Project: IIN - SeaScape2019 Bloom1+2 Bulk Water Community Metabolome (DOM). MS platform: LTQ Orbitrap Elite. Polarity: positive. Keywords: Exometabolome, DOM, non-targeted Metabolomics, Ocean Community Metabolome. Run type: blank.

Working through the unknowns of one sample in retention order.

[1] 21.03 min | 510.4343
m/z: 57.070 | I: 6 "C4H9+"
m/z: 71.085 | I: 18 "C5H11+"
m/z: 73.064 | I: 3
m/z: 85.101 | I: 18 "C6H13+"
m/z: 89.059 | I: 100
m/z: 97.101 | I: 5 "C7H13+"
m/z: 99.116 | I: 3
m/z: 107.070 | I: 9 "C4H11O3+"
m/z: 111.116 | I: 4
m/z: 130.086 | I: 6
m/z: 133.086 | I: 91
m/z: 151.096 | I: 5 "C6H15O4+"
m/z: 177.112 | I: 25
m/z: 195.122 | I: 6 "C8H19O5+"
m/z: 239.147 | I: 5 "C10H23O6+"
m/z: 283.174 | I: 15 "C12H27O7+"
Annotation: Tentatively CCCCCCCCCCCCCCCOCCOCCOCCOCCOCCOCCO or a related isomer (C27H56O7, [M+NH4]+). (p = 0.63).
Ranked candidates for C27H56O7 [M+NH4]+: CCCCCCCCCCCCCCCOCCOCCOCCOCCOCCOCCO, p=63% | something else, p=37%

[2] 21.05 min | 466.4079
m/z: 57.070 | I: 6 "C4H9+"
m/z: 71.085 | I: 16 "C5H11+"
m/z: 83.085 | I: 4
m/z: 85.101 | I: 18 "C6H13+"
m/z: 89.059 | I: 100
m/z: 97.101 | I: 4
m/z: 99.117 | I: 3
m/z: 107.070 | I: 12 "C4H11O3+"
m/z: 130.086 | I: 7
m/z: 133.086 | I: 89
m/z: 151.096 | I: 10 "C6H15O4+"
m/z: 177.112 | I: 18
m/z: 195.122 | I: 7 "C8H19O5+"
m/z: 239.148 | I: 30 "C10H23O6+"
Annotation: Tentatively CCCCCCCCCCCCCCCOCCOCCOCCOCCOCCO or a related isomer (C25H52O6, [M+NH4]+). (p = 0.54).
Ranked candidates for C25H52O6 [M+NH4]+: CCCCCCCCCCCCCCCOCCOCCOCCOCCOCCO, p=54% | something else, p=46%

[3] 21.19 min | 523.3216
m/z: 159.065 | I: 6 "C7H11O4+"
m/z: 181.047 | I: 6 "C7H10NaO4+"
m/z: 365.266 | I: 28 "C20H38NaO4+"
m/z: 381.299 | I: 19 "C23H41O4+"
m/z: 403.282 | I: 23 "C23H40NaO4+"
m/z: 463.302 | I: 100 "C25H44NaO6+ loss of C2H4O2"
m/z: 523.321 | I: 60 "C27H48NaO8+ precursor"
Annotation: Likely formula C27H48O8 ([M+Na]+, ion C27H48NaO8+). (p = 1.00).
Ranked candidates for C27H48O8 [M+Na]+: 2,3-diacetyloxypropyl 12-acetyloxyoctadecanoate, CCCCCCC(CCCCCCCCCCC(=O)OCC(COC(C)=O)OC(C)=O)OC(C)=O, p=30% | 1,3-diacetyloxypropan-2-yl 12-acetyloxyoctadecanoate, CCCCCCC(CCCCCCCCCCC(=O)OC(COC(C)=O)COC(C)=O)OC(C)=O, p=13% | CCCCCCCC(CCCCCCCCCC(=O)OCC(COC(C)=O)OC(C)=O)OC(C)=O, p=10% | 2,3-diacetyloxypropyl 10-acetyloxyoctadecanoate, CCCCCCCCC(CCCCCCCCC(=O)OCC(COC(C)=O)OC(C)=O)OC(C)=O, p=5% | 2,3-diacetyloxypropyl 3-acetyloxyoctadecanoate, CCCCCCCCCCCCCCCC(CC(=O)OCC(COC(C)=O)OC(C)=O)OC(C)=O, p=4% | something else, p=38%

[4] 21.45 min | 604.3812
m/z: 87.044 | I: 23 "C4H7O2+"
m/z: 121.064 | I: 7 "C8H9O+"
m/z: 163.075 | I: 15 "C10H11O2+"
m/z: 177.127 | I: 99 "C12H17O+ (*Cc1cc(C)c(O)c(C(C)(C)C)c1)"
m/z: 207.101 | I: 86 "C12H15O3+"
m/z: 219.137 | I: 12 "C14H19O2+ (*C(=O)CCc1cc(C)c(O)c(C(C)(C)C)c1)"
m/z: 263.163 | I: 100 "C16H23O3+ (*CCOC(=O)CCc1cc(C)c(O)c(C(C)(C)C)c1)"
Annotation: [M+NH4]+ of C34H50O8, probably Cc1cc(CCC(=O)OCCOCCOCCOC(=O)CCc2cc(C)c(O)c(C(C)(C)C)c2)cc(C(C)(C)C)c1O. Class: Benzene and substituted derivatives. (p = 0.85).
Ranked candidates for C34H50O8 [M+NH4]+: Cc1cc(CCC(=O)OCCOCCOCCOC(=O)CCc2cc(C)c(O)c(C(C)(C)C)c2)cc(C(C)(C)C)c1O, p=85% | something else, p=15%

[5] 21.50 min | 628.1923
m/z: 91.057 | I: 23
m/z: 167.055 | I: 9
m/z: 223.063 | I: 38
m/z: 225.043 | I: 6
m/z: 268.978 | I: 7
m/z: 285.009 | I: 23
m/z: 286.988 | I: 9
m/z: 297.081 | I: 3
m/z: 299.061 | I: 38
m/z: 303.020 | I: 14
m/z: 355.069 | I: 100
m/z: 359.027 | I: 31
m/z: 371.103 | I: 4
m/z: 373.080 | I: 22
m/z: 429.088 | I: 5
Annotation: Likely siloxane background ion. (p = 0.95)

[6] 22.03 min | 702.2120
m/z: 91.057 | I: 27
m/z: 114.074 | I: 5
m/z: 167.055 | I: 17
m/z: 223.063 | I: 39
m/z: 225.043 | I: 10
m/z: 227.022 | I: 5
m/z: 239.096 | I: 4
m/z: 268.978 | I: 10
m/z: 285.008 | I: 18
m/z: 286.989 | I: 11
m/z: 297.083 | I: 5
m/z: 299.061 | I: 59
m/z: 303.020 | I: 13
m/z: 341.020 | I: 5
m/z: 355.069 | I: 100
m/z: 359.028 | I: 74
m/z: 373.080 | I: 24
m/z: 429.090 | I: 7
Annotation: Likely siloxane background ion. (p = 0.95)

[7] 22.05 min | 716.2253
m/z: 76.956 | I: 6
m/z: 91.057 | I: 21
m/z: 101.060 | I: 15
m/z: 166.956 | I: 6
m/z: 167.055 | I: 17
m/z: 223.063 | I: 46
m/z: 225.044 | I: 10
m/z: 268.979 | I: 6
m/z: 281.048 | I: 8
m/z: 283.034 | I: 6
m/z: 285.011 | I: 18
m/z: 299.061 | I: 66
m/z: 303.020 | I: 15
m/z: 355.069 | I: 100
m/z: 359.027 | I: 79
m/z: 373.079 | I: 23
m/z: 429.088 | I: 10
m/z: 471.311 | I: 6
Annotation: Likely siloxane background ion. (p = 0.95)

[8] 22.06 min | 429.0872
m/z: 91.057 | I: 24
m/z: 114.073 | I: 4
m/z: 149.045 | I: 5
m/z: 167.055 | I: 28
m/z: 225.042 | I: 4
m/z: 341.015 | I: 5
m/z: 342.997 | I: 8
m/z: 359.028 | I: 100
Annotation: Likely siloxane background ion. (p = 0.95)

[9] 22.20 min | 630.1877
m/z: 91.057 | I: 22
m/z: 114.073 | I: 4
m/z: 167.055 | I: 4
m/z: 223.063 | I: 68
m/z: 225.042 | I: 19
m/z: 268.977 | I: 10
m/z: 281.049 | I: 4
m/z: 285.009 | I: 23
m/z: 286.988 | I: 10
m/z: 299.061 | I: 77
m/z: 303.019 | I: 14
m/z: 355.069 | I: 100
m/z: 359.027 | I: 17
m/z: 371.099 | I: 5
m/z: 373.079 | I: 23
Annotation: Likely siloxane background ion. (p = 0.95)

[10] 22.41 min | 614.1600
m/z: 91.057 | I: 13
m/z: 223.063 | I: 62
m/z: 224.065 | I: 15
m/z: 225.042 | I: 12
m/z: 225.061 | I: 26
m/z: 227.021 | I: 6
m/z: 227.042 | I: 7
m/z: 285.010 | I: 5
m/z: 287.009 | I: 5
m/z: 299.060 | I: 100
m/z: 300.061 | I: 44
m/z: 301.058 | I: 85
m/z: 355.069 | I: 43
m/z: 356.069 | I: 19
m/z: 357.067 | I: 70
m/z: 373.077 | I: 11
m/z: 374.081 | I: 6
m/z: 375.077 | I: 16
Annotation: Likely siloxane background ion. (p = 0.95)

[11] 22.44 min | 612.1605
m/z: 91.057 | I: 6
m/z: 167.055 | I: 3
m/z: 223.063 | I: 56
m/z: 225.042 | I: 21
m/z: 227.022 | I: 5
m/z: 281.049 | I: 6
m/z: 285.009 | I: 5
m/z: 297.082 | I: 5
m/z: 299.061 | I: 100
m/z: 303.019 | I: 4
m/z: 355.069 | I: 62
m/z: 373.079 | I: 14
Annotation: Likely siloxane background ion. (p = 0.95)

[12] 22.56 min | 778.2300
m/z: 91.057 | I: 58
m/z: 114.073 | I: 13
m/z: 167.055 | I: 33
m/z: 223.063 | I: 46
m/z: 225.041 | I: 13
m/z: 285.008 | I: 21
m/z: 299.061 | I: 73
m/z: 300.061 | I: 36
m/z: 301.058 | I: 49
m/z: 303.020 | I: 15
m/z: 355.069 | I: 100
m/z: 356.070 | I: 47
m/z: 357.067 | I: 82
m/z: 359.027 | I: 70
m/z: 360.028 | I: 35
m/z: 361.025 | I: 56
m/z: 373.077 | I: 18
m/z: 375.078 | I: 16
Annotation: Likely siloxane background ion. (p = 0.95)

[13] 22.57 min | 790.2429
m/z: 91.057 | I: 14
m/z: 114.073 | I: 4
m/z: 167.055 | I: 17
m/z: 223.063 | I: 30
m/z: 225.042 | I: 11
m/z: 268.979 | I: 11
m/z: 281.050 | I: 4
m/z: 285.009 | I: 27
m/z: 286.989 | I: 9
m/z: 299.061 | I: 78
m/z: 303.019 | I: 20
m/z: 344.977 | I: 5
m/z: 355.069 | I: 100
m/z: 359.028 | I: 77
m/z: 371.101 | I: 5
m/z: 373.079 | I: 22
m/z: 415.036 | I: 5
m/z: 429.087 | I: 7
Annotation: Likely siloxane background ion. (p = 0.95)

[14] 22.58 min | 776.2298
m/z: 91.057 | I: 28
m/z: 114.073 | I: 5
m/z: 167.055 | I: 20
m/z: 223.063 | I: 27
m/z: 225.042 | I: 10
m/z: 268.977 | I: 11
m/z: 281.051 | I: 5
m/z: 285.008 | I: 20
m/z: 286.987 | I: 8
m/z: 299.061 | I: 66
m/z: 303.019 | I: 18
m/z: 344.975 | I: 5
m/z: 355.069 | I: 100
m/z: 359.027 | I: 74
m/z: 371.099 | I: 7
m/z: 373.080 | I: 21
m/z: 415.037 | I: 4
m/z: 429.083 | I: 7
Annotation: Likely siloxane background ion. (p = 0.95)

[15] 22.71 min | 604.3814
m/z: 87.044 | I: 21 "C4H7O2+"
m/z: 121.064 | I: 7 "C8H9O+"
m/z: 163.075 | I: 15 "C10H11O2+"
m/z: 177.127 | I: 100 "C12H17O+ (*Cc1cc(C)c(O)c(C(C)(C)C)c1)"
m/z: 207.101 | I: 68 "C12H15O3+"
m/z: 219.137 | I: 12 "C14H19O2+ (*C(=O)CCc1cc(C)c(O)c(C(C)(C)C)c1)"
m/z: 263.164 | I: 74 "C16H23O3+ (*CCOC(=O)CCc1cc(C)c(O)c(C(C)(C)C)c1)"
Annotation: [M+NH4]+ of C34H50O8, probably Cc1cc(CCC(=O)OCCOCCOCCOC(=O)CCc2cc(C)c(O)c(C(C)(C)C)c2)cc(C(C)(C)C)c1O. Class: Benzene and substituted derivatives. (p = 0.85).
Ranked candidates for C34H50O8 [M+NH4]+: Cc1cc(CCC(=O)OCCOCCOCCOC(=O)CCc2cc(C)c(O)c(C(C)(C)C)c2)cc(C(C)(C)C)c1O, p=85% | something else, p=15%

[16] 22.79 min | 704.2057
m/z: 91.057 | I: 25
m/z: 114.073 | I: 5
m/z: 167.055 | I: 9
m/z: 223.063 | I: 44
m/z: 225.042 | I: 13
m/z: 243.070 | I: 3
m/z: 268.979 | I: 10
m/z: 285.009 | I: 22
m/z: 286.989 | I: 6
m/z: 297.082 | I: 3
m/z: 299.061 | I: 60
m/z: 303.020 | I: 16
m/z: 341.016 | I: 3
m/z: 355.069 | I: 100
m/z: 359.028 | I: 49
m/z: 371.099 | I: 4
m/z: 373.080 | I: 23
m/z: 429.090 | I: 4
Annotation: Likely siloxane background ion. (p = 0.95)

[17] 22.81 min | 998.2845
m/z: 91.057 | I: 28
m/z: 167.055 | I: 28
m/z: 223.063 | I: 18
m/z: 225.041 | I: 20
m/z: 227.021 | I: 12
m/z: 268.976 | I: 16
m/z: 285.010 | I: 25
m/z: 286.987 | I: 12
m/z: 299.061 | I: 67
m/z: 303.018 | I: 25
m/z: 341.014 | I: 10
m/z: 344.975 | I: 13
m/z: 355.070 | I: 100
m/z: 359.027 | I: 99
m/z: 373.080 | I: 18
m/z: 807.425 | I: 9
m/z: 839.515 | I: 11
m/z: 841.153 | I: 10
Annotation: Likely siloxane background ion. (p = 0.95)

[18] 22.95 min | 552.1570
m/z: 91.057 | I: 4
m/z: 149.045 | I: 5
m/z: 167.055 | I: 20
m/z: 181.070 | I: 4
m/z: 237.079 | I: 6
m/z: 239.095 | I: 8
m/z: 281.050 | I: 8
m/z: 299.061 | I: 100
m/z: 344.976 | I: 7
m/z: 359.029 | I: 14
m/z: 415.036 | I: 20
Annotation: Likely siloxane background ion. (p = 0.95)

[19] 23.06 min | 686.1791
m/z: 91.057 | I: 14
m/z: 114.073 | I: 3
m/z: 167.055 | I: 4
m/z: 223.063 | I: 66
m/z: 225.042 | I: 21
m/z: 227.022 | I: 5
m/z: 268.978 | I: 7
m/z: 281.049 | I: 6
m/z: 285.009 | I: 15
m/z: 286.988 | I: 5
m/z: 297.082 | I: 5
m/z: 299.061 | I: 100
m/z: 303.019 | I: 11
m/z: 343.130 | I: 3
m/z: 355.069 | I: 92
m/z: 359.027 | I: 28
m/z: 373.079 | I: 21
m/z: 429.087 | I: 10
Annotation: Likely siloxane background ion. (p = 0.95)

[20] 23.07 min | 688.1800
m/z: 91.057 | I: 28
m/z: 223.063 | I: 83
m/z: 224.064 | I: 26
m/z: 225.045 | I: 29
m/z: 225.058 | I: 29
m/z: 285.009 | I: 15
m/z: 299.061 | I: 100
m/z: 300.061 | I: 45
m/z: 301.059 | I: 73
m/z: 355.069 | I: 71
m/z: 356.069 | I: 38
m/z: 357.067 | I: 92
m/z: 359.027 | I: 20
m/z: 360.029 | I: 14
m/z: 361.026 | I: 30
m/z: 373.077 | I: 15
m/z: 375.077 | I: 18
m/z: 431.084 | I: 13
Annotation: Likely siloxane background ion. (p = 0.95)

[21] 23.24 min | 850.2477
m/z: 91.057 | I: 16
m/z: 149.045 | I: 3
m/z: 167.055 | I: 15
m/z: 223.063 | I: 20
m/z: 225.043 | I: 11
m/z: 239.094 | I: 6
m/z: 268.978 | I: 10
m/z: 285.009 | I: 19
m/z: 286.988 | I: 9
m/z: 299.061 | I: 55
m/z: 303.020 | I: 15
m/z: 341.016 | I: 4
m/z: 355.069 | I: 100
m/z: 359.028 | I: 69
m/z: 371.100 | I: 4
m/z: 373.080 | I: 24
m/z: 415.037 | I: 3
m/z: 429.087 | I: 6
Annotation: Likely siloxane background ion. (p = 0.95)

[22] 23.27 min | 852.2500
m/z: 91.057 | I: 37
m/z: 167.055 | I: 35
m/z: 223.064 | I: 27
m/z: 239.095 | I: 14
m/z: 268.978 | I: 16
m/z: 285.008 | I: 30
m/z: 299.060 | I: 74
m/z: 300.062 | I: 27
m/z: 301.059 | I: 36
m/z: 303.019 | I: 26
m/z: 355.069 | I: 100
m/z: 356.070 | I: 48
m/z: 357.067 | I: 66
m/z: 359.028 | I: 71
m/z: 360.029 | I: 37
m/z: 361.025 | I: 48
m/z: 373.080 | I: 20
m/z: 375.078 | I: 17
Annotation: Likely siloxane background ion. (p = 0.95)

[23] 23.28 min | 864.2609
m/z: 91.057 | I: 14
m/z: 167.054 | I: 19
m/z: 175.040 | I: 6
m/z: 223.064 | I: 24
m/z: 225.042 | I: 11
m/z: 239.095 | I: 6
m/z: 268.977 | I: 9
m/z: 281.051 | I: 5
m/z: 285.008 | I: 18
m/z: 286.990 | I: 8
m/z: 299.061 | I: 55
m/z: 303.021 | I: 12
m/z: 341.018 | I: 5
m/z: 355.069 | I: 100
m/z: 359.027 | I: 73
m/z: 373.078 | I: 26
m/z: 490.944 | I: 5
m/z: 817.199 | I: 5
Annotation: Likely siloxane background ion. (p = 0.95)

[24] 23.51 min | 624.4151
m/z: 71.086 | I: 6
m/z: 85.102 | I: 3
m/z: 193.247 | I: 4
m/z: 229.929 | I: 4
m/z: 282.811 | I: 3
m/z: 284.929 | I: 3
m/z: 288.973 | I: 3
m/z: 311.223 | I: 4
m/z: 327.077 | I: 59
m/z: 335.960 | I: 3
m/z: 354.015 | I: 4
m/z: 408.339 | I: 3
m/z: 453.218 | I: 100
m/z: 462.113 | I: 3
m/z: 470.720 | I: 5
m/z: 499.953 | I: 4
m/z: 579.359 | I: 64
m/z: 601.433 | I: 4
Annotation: Neutral losses: C2H7N to 579.359. By mass alone: 71.086 C5H11+.

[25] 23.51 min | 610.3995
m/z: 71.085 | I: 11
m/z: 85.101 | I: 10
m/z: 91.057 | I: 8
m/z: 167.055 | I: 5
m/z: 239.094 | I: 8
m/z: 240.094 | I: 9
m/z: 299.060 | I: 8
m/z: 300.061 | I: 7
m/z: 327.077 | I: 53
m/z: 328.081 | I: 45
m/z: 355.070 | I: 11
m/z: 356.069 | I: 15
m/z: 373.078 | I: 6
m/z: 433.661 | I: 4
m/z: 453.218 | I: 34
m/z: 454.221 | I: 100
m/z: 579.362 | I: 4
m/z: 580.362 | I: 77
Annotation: By mass alone: 85.101 C6H13+, 71.085 C5H11+.
